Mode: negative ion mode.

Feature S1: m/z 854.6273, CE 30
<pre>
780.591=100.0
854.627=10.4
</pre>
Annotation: C48H89NO9P-; most likely C46H86NO7P as [M+CH3COO]-. No structure assigned. Likely class: Glycerophospholipids. This scan alone may not settle the call. Estimated probability 0.79. Elutes at 2.3 min.

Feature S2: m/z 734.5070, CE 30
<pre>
257.220=2.9
301.216=29.7 (C20H29O2-)
303.230=3.3 (C20H31O2-)
329.245=1.4 (C22H33O2-)
448.274=2.2
450.295=8.7 (C22H45NO6P-)
660.424=1.3
730.459=2.8
734.513=100.0 (precursor)
</pre>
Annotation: Ion formula probably C42H73NO7P-. Elutes at 2.3 min.

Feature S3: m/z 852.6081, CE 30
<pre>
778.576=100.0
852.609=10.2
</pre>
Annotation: Likely the lipid PC O-38:5 (C46H84NO7P, [M+CH3COO]-). Estimated probability 0.78. Elutes at 2.3 min.

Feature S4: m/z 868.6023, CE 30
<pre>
794.568=100.0 (C45H81NO8P- (C3H6O2 lost))
868.605=10.3 (precursor)
</pre>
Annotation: Tentatively the lipid PE 42:4 (C47H86NO8P, [M+HCOO]-). Estimated probability 0.56. Elutes at 2.3 min.

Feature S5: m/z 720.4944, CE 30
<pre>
257.227=3.7 (C19H29-)
301.218=34.0 (C20H29O2-)
418.271=1.4 (C21H41NO5P-)
436.283=6.4 (C21H43NO6P-)
720.502=100.0 (precursor)
</pre>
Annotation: Tentatively the lipid PE O-36:6 (C41H72NO7P, [M-H]-). Estimated probability 0.51. Elutes at 2.3 min.

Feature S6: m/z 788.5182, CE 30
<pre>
281.249=13.3 (C18H33O2-)
283.245=0.7 (C21H31-)
327.231=3.1
714.525=1.9 (C43H73NO5P- (C2H2O3 lost))
725.547=0.6
727.546=0.8
728.549=0.8
738.508=1.0 (C41H73NO8P- (C4H2 lost))
756.531=1.0
788.525=100.0 (precursor)
</pre>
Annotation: C45H75NO8P-; most likely C45H76NO8P as [M-H]-. No structure assigned. Likely class: Glycerophospholipids. Estimated probability 0.74. Elutes at 2.3 min.

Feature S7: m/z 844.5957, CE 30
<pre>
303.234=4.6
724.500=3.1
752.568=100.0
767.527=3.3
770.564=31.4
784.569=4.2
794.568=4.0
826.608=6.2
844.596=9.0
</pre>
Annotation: Ion formula probably C46H87NO10P-. This ion alone may not settle the call. Elutes at 2.3 min.

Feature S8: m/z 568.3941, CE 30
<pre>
300.070=3.1
494.361=100.0 (C25H53NO6P- (C3H6O2 lost))
</pre>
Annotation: C28H59NO8P-; most likely C26H56NO6P as [M+CH3COO]-. No structure assigned. Likely class: Glycerophospholipids. This scan alone may not settle the call. Estimated probability 0.76. Elutes at 2.3 min.

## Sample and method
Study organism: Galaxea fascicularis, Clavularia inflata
Mass spectrometer: ABI Sciex 6600 TripleTOF
Time: 72 h
Method: HILIC, negative mode
Material: whole coral holobiont
Treatment: heat stress (33 °C)
Project: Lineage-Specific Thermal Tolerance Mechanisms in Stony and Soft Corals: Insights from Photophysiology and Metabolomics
